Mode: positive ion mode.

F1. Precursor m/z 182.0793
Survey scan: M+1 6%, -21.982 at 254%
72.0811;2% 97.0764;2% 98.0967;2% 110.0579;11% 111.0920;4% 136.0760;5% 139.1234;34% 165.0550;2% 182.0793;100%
Ion formula probably C7H13NNaO3+. This ion alone may not settle the call. tR 7.8 min. Energy setting: 30.

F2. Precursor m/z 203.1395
86.0966;100%(C5H12N+) 132.1023;55%(C6H14NO2+)
Tentatively Ala-Leu, CC(C)CC(NC(=O)C(C)N)C(=O)O or a related isomer (C9H18N2O3, [M+H]+). The spectrum may be mixed. tR 7.8 min. Energy setting: 30.
Candidates for C9H18N2O3 [M+H]+, with the chance of each: Ala-Leu, CC(C)CC(NC(=O)C(C)N)C(=O)O: 0.53; Ala-Ile, CCC(C)C(NC(=O)C(C)N)C(=O)O: 0.10; none of these: 0.37

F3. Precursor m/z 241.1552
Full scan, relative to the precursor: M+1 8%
58.0654;1%(C3H8N+) 196.0983;1%(C10H14NO3+) 196.1699;1% 241.1553;100%(C12H21N2O3+ precursor)
The ion is C12H21N2O3+. A better scan would help confirm this. tR 7.8 min. Energy setting: 30.

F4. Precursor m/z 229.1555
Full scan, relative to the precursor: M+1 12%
58.0655;1%(C3H8N+) 60.0810;2%(C3H10N+) 70.0653;3%(C4H8N+) 90.9768;3% 92.9812;1% 124.0763;1%(C7H10NO+) 142.0868;8%(C7H12NO2+) 170.0815;1%(C8H12NO3+) 229.1554;100%(C11H21N2O3+ precursor)
Tentatively Tmap, CC(C(=O)N1CCCC1C(=O)[O-])[N+](C)(C)C (C11H21N2O3, [M]+). Class: Carboxylic acids and derivatives. tR 7.8 min. Energy setting: 30.
Candidates for C11H20N2O3 [M]+, with the chance of each: Tmap, CC(C(=O)N1CCCC1C(=O)[O-])[N+](C)(C)C: 0.69; none of these: 0.31

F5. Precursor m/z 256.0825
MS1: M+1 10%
124.0397;100%(C6H6NO2+) 133.0498;7%(C5H9O4+)
[M]+ of C11H14NO6, probably ribosylnicotinic acid, O=C([O-])c1ccc[n+](C2OC(CO)C(O)C2O)c1. Class: Organooxygen compounds. tR 8.1 min. Energy setting: 30.
Candidates for C11H13NO6 [M]+, with the chance of each: ribosylnicotinic acid, O=C([O-])c1ccc[n+](C2OC(CO)C(O)C2O)c1: 0.83; none of these: 0.17

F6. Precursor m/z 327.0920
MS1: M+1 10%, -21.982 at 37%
164.0308;61%(C3H6N3O5+) 165.0387;25%(C4H6N4NaO2+) 327.0918;100%(C10H16N4NaO7+ precursor)
Likely Vicine, Nc1nc(N)c(OC2OC(CO)C(O)C(O)C2O)c(=O)[nH]1 or a close isomer (C10H16N4O7, [M+Na]+). tR 8.1 min. Energy setting: 30.
Candidates for C10H16N4O7 [M+Na]+, with the chance of each: Vicine, Nc1nc(N)c(OC2OC(CO)C(O)C(O)C2O)c(=O)[nH]1: 0.20; none of these: 0.80

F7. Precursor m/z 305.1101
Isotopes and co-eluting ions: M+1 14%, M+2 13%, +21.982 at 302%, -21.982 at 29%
143.0567;100%(C4H7N4O2+)
Ion formula probably C10H17N4O7+. tR 8.1 min. Energy setting: 30.
Candidates for C10H16N4O7 [M+H]+, with the chance of each: Vicine, Nc1nc(N)c(OC2OC(CO)C(O)C(O)C2O)c(=O)[nH]1: 0.21; none of these: 0.79

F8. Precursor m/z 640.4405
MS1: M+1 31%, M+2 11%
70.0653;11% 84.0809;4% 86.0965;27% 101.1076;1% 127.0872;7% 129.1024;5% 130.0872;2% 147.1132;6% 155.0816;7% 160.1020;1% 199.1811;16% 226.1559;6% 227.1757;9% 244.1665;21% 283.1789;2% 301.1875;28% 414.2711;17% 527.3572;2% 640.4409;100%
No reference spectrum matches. Formula: undetermined. Low-mass fragments fit 155.0816 C7H11N2O2+, 147.1132 C6H15N2O2+, 129.1024 C6H13N2O+, 127.0872 C6H11N2O+, 86.0965 C5H12N+, 84.0809 C5H10N+, 70.0653 C4H8N+. Commonly read as 86.0965 (leucine or isoleucine immonium), 84.0809 (lysine or pipecolate immonium), 70.0653 (proline immonium), though other structures fit. tR 8.1 min. Energy setting: 30.

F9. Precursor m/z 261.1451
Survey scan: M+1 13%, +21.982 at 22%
86.0966;100%(C5H12N+) 147.0770;5%(C5H11N2O3+) 148.0608;17%(C5H10NO4+) 148.0807;4% 261.1437;14%(C11H21N2O5+ precursor)
Likely Leu-Glu, CC(C)CC(N)C(=O)NC(CCC(=O)O)C(=O)O or a close isomer (C11H20N2O5, [M+H]+). Class: Carboxylic acids and derivatives. tR 8.1 min. Energy setting: 30.
Candidates for C11H20N2O5 [M+H]+, with the chance of each: Isoleucylglutamate, CCC(C)C(N)C(=O)NC(CCC(=O)O)C(=O)O: 0.16; Leu-Glu, CC(C)CC(N)C(=O)NC(CCC(=O)O)C(=O)O: 0.08; none of these: 0.76

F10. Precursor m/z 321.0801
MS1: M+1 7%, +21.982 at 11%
157.0112;5%(C4H6NaO5+) 174.1319;1% 187.0585;9%(C6H12NaO5+) 205.0684;1%(C6H14NaO6+) 321.0800;100%(C10H18NaO10+ precursor)
Ion formula probably C10H18NaO10+. tR 8.3 min. Energy setting: 30.

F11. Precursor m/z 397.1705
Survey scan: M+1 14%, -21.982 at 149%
109.0373;2%(C3H6N2NaO+) 152.0319;2%(C5H7NNaO3+) 155.0432;13%(C4H8N2NaO3+) 170.0428;2%(C5H9NNaO4+) 222.1220;14%(C9H17N3NaO2+) 250.1167;6%(C10H17N3NaO3+) 251.1013;2%(C10H16N2NaO4+) 268.1276;26%(C10H19N3NaO4+) 351.1635;2% 379.1590;2%(C15H24N4NaO6+) 380.1443;3%(C15H23N3NaO7+) 397.1705;100%(C15H26N4NaO7+ precursor)
Ion formula probably C15H26N4NaO7+. tR 8.3 min. Energy setting: 30.
Candidates for C15H26N4O7 [M+Na]+, with the chance of each: CC(C)CC(NC(=O)CCC(N)C(=O)O)C(=O)NC(CC(N)=O)C(=O)O: 0.10; none of these: 0.90

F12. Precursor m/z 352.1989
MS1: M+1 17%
70.0653;52%(C4H8N+) 110.0715;100%(C5H8N3+) 215.1396;87%(C10H19N2O3+) 235.1195;47%(C11H15N4O2+) 288.1825;5%(C15H22N5O+) 316.1776;47%(C16H22N5O2+) 334.1881;51%(C16H24N5O3+) 352.1993;42%(C16H26N5O4+ precursor)
Tentatively CC(C)C(NC(=O)C1CCCN1C(=O)C(N)Cc1cnc[nH]1)C(=O)O or a related isomer (C16H25N5O4, [M+H]+). tR 8.5 min. Energy setting: 30.
Candidates for C16H25N5O4 [M+H]+, with the chance of each: CC(C)C(NC(=O)C1CCCN1C(=O)C(N)Cc1cnc[nH]1)C(=O)O: 0.35; CC(C)C(NC(=O)C(Cc1cnc[nH]1)NC(=O)C1CCCN1)C(=O)O: 0.08; none of these: 0.57

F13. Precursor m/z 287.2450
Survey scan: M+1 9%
100.0759;85%(C5H10NO+) 171.1496;100%(C9H19N2O+) 269.2339;7%(C14H29N4O+) 287.2451;39%(C14H31N4O2+ precursor)
[M+H]+ of C14H30N4O2, probably N1,N12-Diacetylspermine, CC(=O)NCCCNCCCCNCCCNC(C)=O. Class: Carboximidic acids and derivatives. tR 8.6 min. Energy setting: 30.
Candidates for C14H30N4O2 [M+H]+, with the chance of each: N1,N12-Diacetylspermine, CC(=O)NCCCNCCCCNCCCNC(C)=O: 0.73; none of these: 0.27

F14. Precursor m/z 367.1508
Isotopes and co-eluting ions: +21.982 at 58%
70.0653;12%(C4H8N+) 85.0288;4%(C4H5O2+) 110.0713;14% 146.0603;15%(C9H8NO+) 156.0770;46% 157.0815;22% 188.0713;100%(C11H10NO2+) 205.0684;15% 205.0973;57%(C11H13N2O2+) 230.0817;42%(C13H12NO3+) 236.1228;5% 247.1082;12%(C13H15N2O3+) 254.1320;11% 332.1148;6% 350.1249;21%(C17H20NO7+)
Ion formula probably C17H23N2O7+. This spectrum alone may not be enough to confirm it. tR 8.7 min. Energy setting: 30.

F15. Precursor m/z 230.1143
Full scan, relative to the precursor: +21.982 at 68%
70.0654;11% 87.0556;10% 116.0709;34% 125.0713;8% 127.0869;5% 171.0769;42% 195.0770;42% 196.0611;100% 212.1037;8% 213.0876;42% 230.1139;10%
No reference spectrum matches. Formula: undetermined. Losses from the precursor: NH3 to 213.0876, H2O + NH3 to 195.0770. Low-mass fragments fit 171.0769 C7H11N2O3+, 125.0713 C6H9N2O+, 116.0709 C5H10NO2+, 87.0556 C3H7N2O+, 70.0654 C4H8N+. tR 8.8 min. Energy setting: 30.

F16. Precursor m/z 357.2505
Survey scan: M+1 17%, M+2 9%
70.0653;11%(C4H8N+) 84.0810;25%(C5H10N+) 86.0967;8%(C5H12N+) 116.0710;17%(C5H10NO2+) 129.1025;100%(C6H13N2O+) 197.1652;5%(C11H21N2O+) 229.1555;18%(C11H21N2O3+) 242.1869;20%(C12H24N3O2+) 244.1675;8% 357.2502;36%(C17H33N4O4+ precursor)
Tentatively Lys-Leu-Pro, CC(C)CC(NC(=O)C(N)CCCCN)C(=O)N1CCCC1C(=O)O or a related isomer (C17H32N4O4, [M+H]+). Class: Carboxylic acids and derivatives. tR 8.9 min. Energy setting: 30.
Candidates for C17H32N4O4 [M+H]+, with the chance of each: Lys-Leu-Pro, CC(C)CC(NC(=O)C(N)CCCCN)C(=O)N1CCCC1C(=O)O: 0.22; Lys-Ile-Pro, CCC(C)C(NC(=O)C(N)CCCCN)C(=O)N1CCCC1C(=O)O: 0.15; none of these: 0.63

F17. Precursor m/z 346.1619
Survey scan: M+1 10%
70.0654;100%(C4H8N+) 120.0659;5%(C4H10NO3+) 199.1083;38%(C9H15N2O3+) 213.0875;5%(C9H13N2O4+) 227.1033;35%(C10H15N2O4+) 231.0983;16%(C9H15N2O5+) 328.1515;7%(C14H22N3O6+) 346.1619;24%(C14H24N3O7+ precursor)
Tentatively Pro-Glu-Thr, CC(O)C(NC(=O)C(CCC(=O)O)NC(=O)C1CCCN1)C(=O)O or a related isomer (C14H23N3O7, [M+H]+). tR 8.9 min. Energy setting: 30.
Candidates for C14H23N3O7 [M+H]+, with the chance of each: Pro-Glu-Thr, CC(O)C(NC(=O)C(CCC(=O)O)NC(=O)C1CCCN1)C(=O)O: 0.61; none of these: 0.39

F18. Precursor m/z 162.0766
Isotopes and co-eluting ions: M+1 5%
60.0448;40%(C2H6NO+) 72.0446;100%(C3H6NO+) 84.0446;37%(C4H6NO+) 85.0286;26%(C4H5O2+) 96.0447;5%(C5H6NO+) 97.0289;5%(C5H5O2+) 98.0603;6%(C5H8NO+) 102.0554;5%(C4H8NO2+) 114.0554;6%(C5H8NO2+) 126.0553;12%(C6H8NO2+) 127.0394;4%(C6H7O3+) 144.0660;19%(C6H10NO3+) 162.0766;43%(C6H12NO4+ precursor)
Tentatively 2-amino-3,4,5,6-tetrahydroxyhexanal, NC(C=O)C(O)C(O)C(O)CO or a related isomer (C6H13NO5, [M+H-H2O]+). Class: Organooxygen compounds. tR 9.1 min. Energy setting: 30.
Candidates for C6H13NO5 [M+H-H2O]+, with the chance of each: Glucosamine, NC1C(O)OC(CO)C(O)C1O: 0.30; 2-amino-3,4,5,6-tetrahydroxyhexanal, NC(C=O)C(O)C(O)C(O)CO: 0.16; 3-amino-3-deoxy-glucopyranose, NC1C(O)C(O)OC(CO)C1O: 0.06; 4-amino-2,3,5,6-tetrahydroxyhexanal, NC(C(O)CO)C(O)C(O)C=O: 0.06; 4-deoxy-4-amino-beta-glucose, NC1C(CO)OC(O)C(O)C1O: 0.04; none of these: 0.38

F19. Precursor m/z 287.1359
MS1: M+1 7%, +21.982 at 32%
70.0653;100%(C4H8N+) 173.0564;9%(C6H9N2O4+) 190.0824;16%(C6H12N3O4+) 212.1045;14% 270.1088;12%(C11H16N3O5+) 287.1355;29%(C11H19N4O5+ precursor)
Likely Pro-Asn-Gly, NC(=O)CC(NC(=O)C1CCCN1)C(=O)NCC(=O)O or a close isomer (C11H18N4O5, [M+H]+). Class: Peptidomimetics. tR 9.1 min. Energy setting: 30.
Candidates for C11H18N4O5 [M+H]+, with the chance of each: Pro-Asn-Gly, NC(=O)CC(NC(=O)C1CCCN1)C(=O)NCC(=O)O: 0.80; none of these: 0.20

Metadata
Source: Homo sapiens
Mass spectrometer: Thermo Q Exactive Plus Orbitrap
Sample metadata: time: time point 7; method: HILIC, positive mode; material: jejunum lumen supernatant; factor: Time point 7
Data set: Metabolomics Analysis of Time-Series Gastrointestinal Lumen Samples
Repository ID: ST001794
